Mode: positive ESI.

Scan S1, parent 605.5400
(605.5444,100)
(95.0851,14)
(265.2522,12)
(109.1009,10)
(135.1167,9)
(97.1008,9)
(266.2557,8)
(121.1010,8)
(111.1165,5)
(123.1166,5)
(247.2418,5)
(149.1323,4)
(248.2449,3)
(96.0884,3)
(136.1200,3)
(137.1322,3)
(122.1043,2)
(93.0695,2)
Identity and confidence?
Small ions: 149.1323 C11H17+, 137.1322 C10H17+, 135.1167 C10H15+, 123.1166 C9H15+, 121.1010 C9H13+, 111.1165 C8H15+, 109.1009 C8H13+, 97.1008 C7H13+, 95.0851 C7H11+, 93.0695 C7H9+. Candidate ion formulas, none certain: C39H74O2P+ (73% of fragment height). Top candidate: [M+H]+ of C39H73O2P. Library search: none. Elutes at 28.3 min.

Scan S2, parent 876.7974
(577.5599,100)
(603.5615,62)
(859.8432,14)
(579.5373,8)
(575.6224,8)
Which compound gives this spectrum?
Tentative composition C55H106NO6+. A better scan would help confirm this. Elutes at 28.3 min.

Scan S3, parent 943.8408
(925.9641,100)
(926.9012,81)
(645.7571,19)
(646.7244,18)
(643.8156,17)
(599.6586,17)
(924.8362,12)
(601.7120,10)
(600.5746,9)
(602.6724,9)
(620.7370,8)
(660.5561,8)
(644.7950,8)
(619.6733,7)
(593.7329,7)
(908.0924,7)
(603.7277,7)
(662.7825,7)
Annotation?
Tentative composition C59H111N2O6+. Another ion of the same compound would help confirm this. Some main peaks are unassigned, so the spectrum may be mixed. Elutes at 28.3 min.

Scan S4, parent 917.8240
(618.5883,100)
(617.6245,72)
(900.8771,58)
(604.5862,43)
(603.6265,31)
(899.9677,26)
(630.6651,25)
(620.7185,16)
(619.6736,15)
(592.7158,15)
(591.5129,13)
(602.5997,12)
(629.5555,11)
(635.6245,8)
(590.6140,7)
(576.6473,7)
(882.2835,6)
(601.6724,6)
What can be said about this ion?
Tentative composition C57H109N2O6+. Another ion of the same compound would help confirm this. Elutes at 28.4 min.

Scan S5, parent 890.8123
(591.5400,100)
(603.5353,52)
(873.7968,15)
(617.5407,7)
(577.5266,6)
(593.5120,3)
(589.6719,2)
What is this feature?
Tentative composition C56H108NO6+. Elutes at 28.4 min.

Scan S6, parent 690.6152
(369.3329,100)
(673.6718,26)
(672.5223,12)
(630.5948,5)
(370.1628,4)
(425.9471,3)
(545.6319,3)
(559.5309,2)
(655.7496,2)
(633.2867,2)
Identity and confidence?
Tentative composition C47H80NO2+. A better scan would help confirm this. Some main peaks are unassigned, so the spectrum may be mixed. Elutes at 28.4 min.

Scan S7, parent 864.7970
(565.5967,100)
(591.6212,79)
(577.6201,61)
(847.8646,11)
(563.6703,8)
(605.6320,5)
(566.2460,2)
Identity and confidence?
The ion is C54H106NO6+. A better scan would help confirm this. Elutes at 28.4 min.

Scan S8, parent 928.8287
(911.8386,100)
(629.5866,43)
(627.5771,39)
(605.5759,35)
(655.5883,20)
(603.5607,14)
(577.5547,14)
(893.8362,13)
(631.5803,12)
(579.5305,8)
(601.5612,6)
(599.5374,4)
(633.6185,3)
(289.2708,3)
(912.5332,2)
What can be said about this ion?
Tentative composition C59H110NO6+. Elutes at 28.5 min.

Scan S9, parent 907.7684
(625.5857,100) (C41H78NaO2+)
(623.5593,51)
(627.5904,33)
(651.5461,18)
(626.6015,10)
(601.5686,9)
(624.5772,7)
(603.5804,7)
(599.5550,6)
Annotation?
Ion C57H104NaO6+, likely [M+Na]+ of C57H104O6; structure open. A better scan would help confirm this. Elutes at 28.5 min.

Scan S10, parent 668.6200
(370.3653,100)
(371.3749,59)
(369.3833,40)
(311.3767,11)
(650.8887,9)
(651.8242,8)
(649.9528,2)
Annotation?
Tentative composition C41H82NO5+. A better scan would help confirm this. Elutes at 28.5 min.

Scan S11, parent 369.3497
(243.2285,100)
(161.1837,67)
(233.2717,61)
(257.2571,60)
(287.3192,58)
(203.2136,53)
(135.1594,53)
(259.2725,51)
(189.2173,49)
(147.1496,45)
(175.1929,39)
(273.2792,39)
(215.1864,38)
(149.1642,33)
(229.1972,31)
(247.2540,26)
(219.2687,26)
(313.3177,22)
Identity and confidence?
The ion is C27H45+. A better scan would help confirm this. Some main peaks are unassigned, so the spectrum may be mixed. Elutes at 28.6 min.

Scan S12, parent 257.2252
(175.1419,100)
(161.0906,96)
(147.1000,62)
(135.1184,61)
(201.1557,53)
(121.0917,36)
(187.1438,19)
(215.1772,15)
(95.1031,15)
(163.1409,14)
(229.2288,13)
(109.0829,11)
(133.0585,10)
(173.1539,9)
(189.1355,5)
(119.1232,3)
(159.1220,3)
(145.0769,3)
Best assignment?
The ion is C19H29+. A better scan would help confirm this. Some main peaks are unassigned, so the spectrum may be mixed. Elutes at 28.6 min.

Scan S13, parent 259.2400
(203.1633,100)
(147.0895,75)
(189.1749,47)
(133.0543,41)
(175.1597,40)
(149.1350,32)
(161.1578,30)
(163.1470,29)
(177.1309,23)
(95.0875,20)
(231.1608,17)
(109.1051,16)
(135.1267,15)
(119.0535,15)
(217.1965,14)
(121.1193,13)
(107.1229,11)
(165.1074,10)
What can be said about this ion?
Tentative composition C19H31+. A better scan would help confirm this. Some main peaks are unassigned, so the spectrum may be mixed. Elutes at 28.6 min.

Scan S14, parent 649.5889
(649.5903,100) (C45H77O2+ precursor)
(361.3095,14) (C24H41O2+)
(373.3093,14) (C25H41O2+)
(333.2780,11) (C22H37O2+)
(319.2624,10) (C21H35O2+)
(95.0851,10) (C7H11+)
(321.2780,8) (C21H37O2+)
(109.1008,8) (C8H13+)
(441.3718,8) (C30H49O2+)
(387.3251,8) (C26H43O2+)
(347.2937,7) (C23H39O2+)
(135.1165,6) (C10H15+)
(149.1322,6) (C11H17+)
(327.3039,6) (C24H39+)
(123.1165,6) (C9H15+)
(301.2883,5) (C22H37+)
(341.3195,5) (C25H41+)
(121.1009,5) (C9H13+)
Identity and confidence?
A weak lead: CE 18:2, C45H76O2, [M+H]+. Elutes at 28.6 min.

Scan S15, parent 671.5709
(303.2288,100) (C18H32NaO2+)
(671.5727,85) (C45H76NaO2+ precursor)
(369.3507,15) (C27H45+)
(304.2322,12)
(147.1167,5) (C11H15+)
(161.1322,5) (C12H17+)
(135.1165,3)
(175.1478,3)
(109.1008,3)
(370.3539,2)
(149.1321,2)
(95.0849,2)
Best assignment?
A weak lead: CE 18:2, C45H76O2, [M+Na]+. Elutes at 28.7 min.

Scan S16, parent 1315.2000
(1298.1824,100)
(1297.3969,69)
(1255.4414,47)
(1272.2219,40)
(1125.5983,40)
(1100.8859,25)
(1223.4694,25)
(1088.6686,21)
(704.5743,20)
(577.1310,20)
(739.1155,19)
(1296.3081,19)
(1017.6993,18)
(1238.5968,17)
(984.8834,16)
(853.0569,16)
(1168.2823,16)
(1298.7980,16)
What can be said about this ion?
The ion is C90H156NO4+. Another ion of the same compound would help confirm this. Elutes at 28.7 min.

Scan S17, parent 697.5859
(329.2446,100) (C20H34NaO2+)
(697.5878,64) (C47H78NaO2+ precursor)
(330.2479,15)
(369.3509,13) (C27H45+)
(161.1322,6) (C12H17+)
(147.1166,5) (C11H15+)
(135.1166,3)
(149.1322,3)
(370.3538,3)
(175.1478,3)
(109.1009,3)
(95.0851,2)
What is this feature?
Ion C47H78NaO2+, likely [M+Na]+ of C47H78O2; structure open. Elutes at 28.7 min.

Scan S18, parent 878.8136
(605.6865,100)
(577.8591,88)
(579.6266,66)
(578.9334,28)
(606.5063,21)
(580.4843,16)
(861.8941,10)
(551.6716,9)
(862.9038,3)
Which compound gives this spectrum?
Tentative composition C55H108NO6+. Elutes at 28.7 min.

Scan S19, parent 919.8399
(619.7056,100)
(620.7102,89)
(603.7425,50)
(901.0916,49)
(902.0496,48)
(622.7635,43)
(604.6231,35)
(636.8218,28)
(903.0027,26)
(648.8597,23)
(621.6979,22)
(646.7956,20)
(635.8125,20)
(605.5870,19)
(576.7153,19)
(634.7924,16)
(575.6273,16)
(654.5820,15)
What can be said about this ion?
Tentative composition C57H111N2O6+. Another ion of the same compound would help confirm this. Elutes at 28.8 min.

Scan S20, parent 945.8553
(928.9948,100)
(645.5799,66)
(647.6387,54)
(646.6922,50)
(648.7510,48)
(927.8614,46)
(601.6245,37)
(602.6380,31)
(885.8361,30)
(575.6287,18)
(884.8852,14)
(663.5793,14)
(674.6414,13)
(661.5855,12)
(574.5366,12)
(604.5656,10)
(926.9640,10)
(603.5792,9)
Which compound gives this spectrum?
Tentative composition C59H113N2O6+. Another ion of the same compound would help confirm this. Elutes at 28.8 min.

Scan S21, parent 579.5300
(579.5330,100) (C37H71O4+ precursor)
(95.0852,35) (C7H11+)
(109.1009,27) (C8H13+)
(123.1166,16) (C9H15+)
(97.1008,15) (C7H13+)
(239.2368,12) (C16H31O+)
(137.1324,8) (C10H17+)
(111.1165,7) (C8H15+)
(267.2681,7) (C18H35O+)
(151.1480,4) (C11H19+)
(125.1323,3) (C9H17+)
(221.2261,3) (C16H29+)
(96.0885,2)
(249.2576,2) (C18H33+)
(165.1633,2) (C12H21+)
(240.2399,2)
(110.1041,2)
(124.1200,1)
Annotation?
Tentative composition C37H71O4+. Elutes at 28.8 min.

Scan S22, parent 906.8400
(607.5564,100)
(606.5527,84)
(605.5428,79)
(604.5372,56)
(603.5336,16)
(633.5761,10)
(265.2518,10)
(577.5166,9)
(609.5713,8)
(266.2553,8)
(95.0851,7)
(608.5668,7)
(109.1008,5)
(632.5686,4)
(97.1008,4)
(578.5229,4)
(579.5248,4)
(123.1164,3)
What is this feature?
Tentative composition C57H112NO6+. A better scan would help confirm this. Elutes at 28.9 min.

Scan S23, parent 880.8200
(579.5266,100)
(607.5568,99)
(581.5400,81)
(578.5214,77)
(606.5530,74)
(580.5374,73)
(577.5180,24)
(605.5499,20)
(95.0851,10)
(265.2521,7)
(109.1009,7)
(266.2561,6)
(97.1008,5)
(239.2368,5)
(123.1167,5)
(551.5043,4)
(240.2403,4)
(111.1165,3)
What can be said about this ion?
The ion is C55H108NO6+. What was isolated is the M+2 isotope of that ion. Elutes at 28.9 min.

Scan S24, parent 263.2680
(132.1379,100) (C7H18NO+)
(245.2258,4)
(104.9920,3)
Identity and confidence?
Tentative composition C14H35N2O2+. Elutes at 29.0 min.

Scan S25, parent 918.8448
(619.6233,100)
(605.6073,39)
(617.6791,38)
(603.6559,28)
(901.9680,21)
(591.6232,20)
(631.6683,18)
(645.6520,13) (C44H85O2+)
(577.5840,8)
(901.2767,6)
(633.6782,4)
(621.6177,3)
(647.6832,3)
(589.6155,3)
Which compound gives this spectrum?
Tentative composition C58H112NO6+. A better scan would help confirm this. Elutes at 29.1 min.

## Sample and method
Instrument: LTQ Velos ETD
Method: LC-MS/MS lipidomics positive mode
Run type: pooled QC
Project: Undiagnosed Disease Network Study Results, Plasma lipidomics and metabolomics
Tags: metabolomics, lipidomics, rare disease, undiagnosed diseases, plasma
